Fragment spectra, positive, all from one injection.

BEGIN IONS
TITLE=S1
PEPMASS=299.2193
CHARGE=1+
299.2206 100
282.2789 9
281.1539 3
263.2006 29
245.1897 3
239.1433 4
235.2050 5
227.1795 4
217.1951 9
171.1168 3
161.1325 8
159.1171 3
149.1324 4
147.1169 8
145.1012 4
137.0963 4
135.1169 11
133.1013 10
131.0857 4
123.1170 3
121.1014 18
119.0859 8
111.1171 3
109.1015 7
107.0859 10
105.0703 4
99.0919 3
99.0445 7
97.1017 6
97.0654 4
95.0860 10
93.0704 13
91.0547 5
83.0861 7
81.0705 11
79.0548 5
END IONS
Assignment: Ion C15H32NaO4+, likely [M+Na]+ of C15H32O4; structure open. Another ion of the same compound would help confirm this. Retention 10.0 min.
Assigned peaks: 299.2206 C15H32NaO4+ precursor; 235.2050 C14H28NaO+; 161.1325 C12H17+; 149.1324 C11H17+; 147.1169 C11H15+; 137.0963 C9H13O+; 135.1169 C10H15+; 133.1013 C10H13+; 123.1170 C9H15+; 121.1014 C9H13+; 119.0859 C9H11+; 111.1171 C8H15+; 109.1015 C8H13+; 107.0859 C8H11+; 105.0703 C8H9+; 99.0445 C5H7O2+; 97.1017 C7H13+; 97.0654 C6H9O+; 95.0860 C7H11+; 93.0704 C7H9+; 91.0547 C7H7+; 83.0861 C6H11+; 81.0705 C6H9+; 79.0548 C6H7+

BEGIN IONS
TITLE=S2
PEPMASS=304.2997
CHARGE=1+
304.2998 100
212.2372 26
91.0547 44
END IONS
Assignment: Benzododecinium, CCCCCCCCCCCC[N+](C)(C)Cc1ccccc1 or a close isomer (C21H38N, [M]+). Class: Benzene and substituted derivatives. Retention 10.0 min.
Assigned peaks: 304.2998 C21H38N+ precursor; 212.2372 C14H30N+; 91.0547 C7H7+
Structure candidates for C21H38N [M]+, most likely first: Benzododecinium, CCCCCCCCCCCC[N+](C)(C)Cc1ccccc1, p=0.97; other, p=0.03

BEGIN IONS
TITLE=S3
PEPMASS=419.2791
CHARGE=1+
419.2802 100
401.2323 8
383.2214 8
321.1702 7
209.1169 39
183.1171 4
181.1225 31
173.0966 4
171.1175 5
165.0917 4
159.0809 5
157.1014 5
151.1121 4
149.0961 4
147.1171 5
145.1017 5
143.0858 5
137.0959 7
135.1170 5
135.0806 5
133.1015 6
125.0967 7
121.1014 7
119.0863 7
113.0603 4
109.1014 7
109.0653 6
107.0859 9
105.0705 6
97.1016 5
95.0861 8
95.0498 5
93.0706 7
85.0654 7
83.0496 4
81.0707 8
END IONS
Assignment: The ion is C25H39O5+. Retention 10.0 min.
Assigned peaks: 419.2802 C25H39O5+ precursor; 321.1702 C18H25O5+; 183.1171 C14H15+; 181.1225 C11H17O2+; 171.1175 C13H15+; 165.0917 C10H13O2+; 159.0809 C11H11O+; 151.1121 C10H15O+; 149.0961 C10H13O+; 147.1171 C11H15+; 143.0858 C11H11+; 137.0959 C9H13O+; 135.1170 C10H15+; 135.0806 C9H11O+; 133.1015 C10H13+; 125.0967 C8H13O+; 121.1014 C9H13+; 119.0863 C9H11+; 113.0603 C6H9O2+; 109.1014 C8H13+; 109.0653 C7H9O+; 107.0859 C8H11+; 105.0705 C8H9+; 97.1016 C7H13+; 95.0861 C7H11+; 95.0498 C6H7O+; 93.0706 C7H9+; 85.0654 C5H9O+; 83.0496 C5H7O+; 81.0707 C6H9+

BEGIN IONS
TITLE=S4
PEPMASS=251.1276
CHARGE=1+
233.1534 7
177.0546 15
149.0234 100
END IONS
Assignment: Ion C14H19O4+, likely [M+H]+ of C14H18O4; structure open. Class: Benzene and substituted derivatives. Retention 10.1 min.
Assigned peaks: 177.0546 C10H9O3+; 149.0234 C8H5O3+
Structure candidates for C14H18O4 [M+H]+, most likely first: 2-O-butyl 1-O-ethyl benzene-1,2-dicarboxylate, CCCCOC(=O)c1ccccc1C(=O)OCC, p=0.30; 1-O-ethyl 2-O-(2-methylpropyl) benzene-1,2-dicarboxylate, CCOC(=O)c1ccccc1C(=O)OCC(C)C, p=0.04; other, p=0.66

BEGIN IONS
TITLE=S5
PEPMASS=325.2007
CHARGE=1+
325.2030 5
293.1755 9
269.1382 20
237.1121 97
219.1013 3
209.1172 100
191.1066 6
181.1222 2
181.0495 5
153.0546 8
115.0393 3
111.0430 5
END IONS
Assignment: Ion C18H29O5+, likely [M+H]+ of C18H28O5; structure open. Retention 10.1 min.
Assigned peaks: 325.2030 C18H29O5+ precursor; 293.1755 C17H25O4+; 237.1121 C13H17O4+; 209.1172 C12H17O3+; 191.1066 C12H15O2+; 181.0495 C9H9O4+; 153.0546 C8H9O3+

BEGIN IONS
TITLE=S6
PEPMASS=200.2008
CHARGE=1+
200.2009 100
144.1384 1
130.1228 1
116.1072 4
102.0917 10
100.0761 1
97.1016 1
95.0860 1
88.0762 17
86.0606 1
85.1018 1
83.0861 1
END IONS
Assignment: Likely Dodecanamide, CCCCCCCCCCCC(N)=O or a close isomer (C12H25NO, [M+H]+). Class: Fatty Acyls. Retention 10.1 min.
Assigned peaks: 200.2009 C12H26NO+ precursor; 130.1228 C7H16NO+; 116.1072 C6H14NO+; 102.0917 C5H12NO+; 100.0761 C5H10NO+; 88.0762 C4H10NO+; 83.0861 C6H11+
Structure candidates for C12H25NO [M+H]+, most likely first: Dodecanamide, CCCCCCCCCCCC(N)=O, p=0.82; other, p=0.18

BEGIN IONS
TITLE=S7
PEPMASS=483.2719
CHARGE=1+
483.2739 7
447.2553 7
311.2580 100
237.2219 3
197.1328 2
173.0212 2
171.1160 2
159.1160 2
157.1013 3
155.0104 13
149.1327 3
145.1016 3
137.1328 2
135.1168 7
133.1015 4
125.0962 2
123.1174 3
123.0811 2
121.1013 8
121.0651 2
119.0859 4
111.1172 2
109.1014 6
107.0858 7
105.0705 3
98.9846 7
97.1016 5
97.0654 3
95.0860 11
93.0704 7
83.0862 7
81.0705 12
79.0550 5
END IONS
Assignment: The ion is C22H44O9P+. Retention 10.1 min.

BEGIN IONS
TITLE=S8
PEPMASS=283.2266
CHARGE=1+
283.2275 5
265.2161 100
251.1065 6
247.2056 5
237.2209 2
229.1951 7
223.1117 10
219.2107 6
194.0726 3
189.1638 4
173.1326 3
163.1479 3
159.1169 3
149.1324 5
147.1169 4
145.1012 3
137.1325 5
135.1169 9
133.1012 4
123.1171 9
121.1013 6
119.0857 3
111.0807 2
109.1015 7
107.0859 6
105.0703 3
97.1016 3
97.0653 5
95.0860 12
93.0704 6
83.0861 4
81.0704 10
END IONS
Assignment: The ion is C17H31O3+. Retention 10.1 min.

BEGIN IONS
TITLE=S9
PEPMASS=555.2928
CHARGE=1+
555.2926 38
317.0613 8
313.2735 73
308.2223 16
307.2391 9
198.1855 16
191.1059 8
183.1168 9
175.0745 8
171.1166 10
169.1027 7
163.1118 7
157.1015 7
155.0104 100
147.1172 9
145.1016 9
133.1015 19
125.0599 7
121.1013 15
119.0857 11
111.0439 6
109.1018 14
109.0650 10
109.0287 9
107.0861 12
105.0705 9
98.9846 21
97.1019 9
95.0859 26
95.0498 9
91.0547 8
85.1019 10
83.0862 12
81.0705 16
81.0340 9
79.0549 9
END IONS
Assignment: Best ion formula, uncertain: C30H44NaO8+. Retention 10.2 min.
Assigned peaks: 555.2926 C30H44NaO8+ precursor; 191.1059 C10H16NaO2+; 183.1168 C14H15+; 175.0745 C9H12NaO2+; 171.1166 C13H15+; 169.1027 C13H13+; 163.1118 C11H15O+; 147.1172 C11H15+; 133.1015 C10H13+; 125.0599 C7H9O2+; 121.1013 C9H13+; 119.0857 C9H11+; 111.0439 C6H7O2+; 109.1018 C8H13+; 109.0650 C7H9O+; 109.0287 C6H5O2+; 107.0861 C8H11+; 105.0705 C8H9+; 97.1019 C7H13+; 95.0859 C7H11+; 95.0498 C6H7O+; 91.0547 C7H7+; 85.1019 C6H13+; 83.0862 C6H11+; 81.0705 C6H9+; 81.0340 C5H5O+; 79.0549 C6H7+

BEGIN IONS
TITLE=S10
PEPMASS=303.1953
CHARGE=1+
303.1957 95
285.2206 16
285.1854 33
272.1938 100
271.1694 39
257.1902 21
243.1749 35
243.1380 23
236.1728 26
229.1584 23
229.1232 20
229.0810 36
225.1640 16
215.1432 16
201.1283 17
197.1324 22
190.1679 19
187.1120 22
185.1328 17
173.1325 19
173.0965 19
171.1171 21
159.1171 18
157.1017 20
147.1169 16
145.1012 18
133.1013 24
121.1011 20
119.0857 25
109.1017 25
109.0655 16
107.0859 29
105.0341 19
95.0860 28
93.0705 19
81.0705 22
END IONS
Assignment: The ion is C19H27O3+. Retention 10.2 min.
Assigned peaks: 303.1957 C19H27O3+ precursor; 285.1854 C19H25O2+; 271.1694 C18H23O2+; 257.1902 C18H25O+; 243.1749 C17H23O+; 243.1380 C16H19O2+; 229.1232 C15H17O2+; 225.1640 C17H21+; 215.1432 C15H19O+; 201.1283 C14H17O+; 197.1324 C15H17+; 187.1120 C13H15O+; 185.1328 C14H17+; 173.1325 C13H17+; 171.1171 C13H15+; 159.1171 C12H15+; 147.1169 C11H15+; 133.1013 C10H13+; 121.1011 C9H13+; 119.0857 C9H11+; 109.1017 C8H13+; 109.0655 C7H9O+; 107.0859 C8H11+; 105.0341 C7H5O+; 95.0860 C7H11+; 93.0705 C7H9+; 81.0705 C6H9+

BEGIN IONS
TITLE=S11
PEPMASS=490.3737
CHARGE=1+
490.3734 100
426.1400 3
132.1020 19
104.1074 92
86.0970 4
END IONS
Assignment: Likely LDGCC 16:0, CCCCCCCCCCCCCCCC(=O)OCC(O)COC(OCC[N+](C)(C)C)C(=O)[O-] or a close isomer (C26H51NO7, [M+H]+). Retention 10.3 min.
Assigned peaks: 490.3734 C26H52NO7+ precursor; 132.1020 C6H14NO2+; 104.1074 C5H14NO+
Structure candidates for C26H51NO7 [M+H]+, most likely first: LDGCC 16:0, CCCCCCCCCCCCCCCC(=O)OCC(O)COC(OCC[N+](C)(C)C)C(=O)[O-], p=0.84; other, p=0.16

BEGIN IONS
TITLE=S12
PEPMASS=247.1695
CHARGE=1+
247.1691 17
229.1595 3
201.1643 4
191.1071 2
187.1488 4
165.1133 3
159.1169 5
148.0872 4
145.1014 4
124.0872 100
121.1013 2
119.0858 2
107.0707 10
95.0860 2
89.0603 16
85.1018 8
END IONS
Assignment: The ion is C16H23O2+. Retention 10.3 min.

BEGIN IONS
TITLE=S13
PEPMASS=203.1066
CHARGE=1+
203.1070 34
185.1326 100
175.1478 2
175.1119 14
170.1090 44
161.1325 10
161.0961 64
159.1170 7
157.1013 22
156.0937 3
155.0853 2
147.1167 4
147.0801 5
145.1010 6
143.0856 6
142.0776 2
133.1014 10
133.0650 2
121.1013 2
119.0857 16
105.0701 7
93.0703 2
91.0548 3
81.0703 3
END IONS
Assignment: The ion is C13H15O2+. Retention 10.4 min.

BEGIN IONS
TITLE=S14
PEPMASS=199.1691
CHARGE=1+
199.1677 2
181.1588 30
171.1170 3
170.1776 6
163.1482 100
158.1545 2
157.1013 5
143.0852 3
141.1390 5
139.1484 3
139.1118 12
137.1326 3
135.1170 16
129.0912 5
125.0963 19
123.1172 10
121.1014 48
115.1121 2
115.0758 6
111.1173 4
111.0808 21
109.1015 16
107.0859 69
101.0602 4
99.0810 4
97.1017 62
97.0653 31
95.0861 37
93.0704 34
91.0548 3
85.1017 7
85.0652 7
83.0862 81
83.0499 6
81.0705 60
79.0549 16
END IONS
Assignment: Tentatively 5-Dodecanolide, CCCCCCCC1CCCC(=O)O1 (C12H22O2, [M+H]+). Class: Lactones. Retention 10.4 min.
Assigned peaks: 199.1677 C12H23O2+ precursor; 181.1588 C12H21O+; 163.1482 C12H19+; 139.1118 C9H15O+; 135.1170 C10H15+; 129.0912 C7H13O2+; 125.0963 C8H13O+; 123.1172 C9H15+; 121.1014 C9H13+; 115.0758 C6H11O2+; 111.0808 C7H11O+; 109.1015 C8H13+; 107.0859 C8H11+; 99.0810 C6H11O+; 97.1017 C7H13+; 97.0653 C6H9O+; 95.0861 C7H11+; 93.0704 C7H9+; 85.1017 C6H13+; 85.0652 C5H9O+; 83.0862 C6H11+; 83.0499 C5H7O+; 81.0705 C6H9+; 79.0549 C6H7+
Structure candidates for C12H22O2 [M+H]+, most likely first: 5-Dodecanolide, CCCCCCCC1CCCC(=O)O1, p=0.69; gamma-Dodecalactone, CCCCCCCCC1CCC(=O)O1, p=0.05; 7-Hexyloxepan-2-one, CCCCCCC1CCCCC(=O)O1, p=0.05; other, p=0.21

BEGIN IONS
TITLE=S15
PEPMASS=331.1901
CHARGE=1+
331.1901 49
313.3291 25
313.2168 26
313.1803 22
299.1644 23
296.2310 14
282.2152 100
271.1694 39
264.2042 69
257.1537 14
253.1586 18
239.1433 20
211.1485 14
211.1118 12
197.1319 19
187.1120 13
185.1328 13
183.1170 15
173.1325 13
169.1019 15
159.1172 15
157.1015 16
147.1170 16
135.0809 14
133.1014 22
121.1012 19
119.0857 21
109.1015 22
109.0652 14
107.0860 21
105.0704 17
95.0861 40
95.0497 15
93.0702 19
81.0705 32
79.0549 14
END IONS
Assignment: The ion is C20H27O4+. Retention 10.4 min.
Assigned peaks: 331.1901 C20H27O4+ precursor; 313.1803 C20H25O3+; 299.1644 C19H23O3+; 271.1694 C18H23O2+; 257.1537 C17H21O2+; 239.1433 C17H19O+; 211.1485 C16H19+; 211.1118 C15H15O+; 187.1120 C13H15O+; 185.1328 C14H17+; 183.1170 C14H15+; 173.1325 C13H17+; 169.1019 C13H13+; 159.1172 C12H15+; 147.1170 C11H15+; 135.0809 C9H11O+; 133.1014 C10H13+; 121.1012 C9H13+; 119.0857 C9H11+; 109.1015 C8H13+; 109.0652 C7H9O+; 107.0860 C8H11+; 105.0704 C8H9+; 95.0861 C7H11+; 95.0497 C6H7O+; 93.0702 C7H9+; 81.0705 C6H9+; 79.0549 C6H7+

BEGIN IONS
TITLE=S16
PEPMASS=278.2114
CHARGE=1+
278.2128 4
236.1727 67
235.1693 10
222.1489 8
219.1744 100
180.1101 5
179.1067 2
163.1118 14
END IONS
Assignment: Best ion formula, uncertain: C17H28NO2+. Retention 10.4 min.
Assigned peaks: 278.2128 C17H28NO2+ precursor; 235.1693 C15H23O2+; 222.1489 C13H20NO2+; 219.1744 C15H23O+; 163.1118 C11H15O+

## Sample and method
Source given for the study: environmental samples
Instrument: Q Exactive
Preparation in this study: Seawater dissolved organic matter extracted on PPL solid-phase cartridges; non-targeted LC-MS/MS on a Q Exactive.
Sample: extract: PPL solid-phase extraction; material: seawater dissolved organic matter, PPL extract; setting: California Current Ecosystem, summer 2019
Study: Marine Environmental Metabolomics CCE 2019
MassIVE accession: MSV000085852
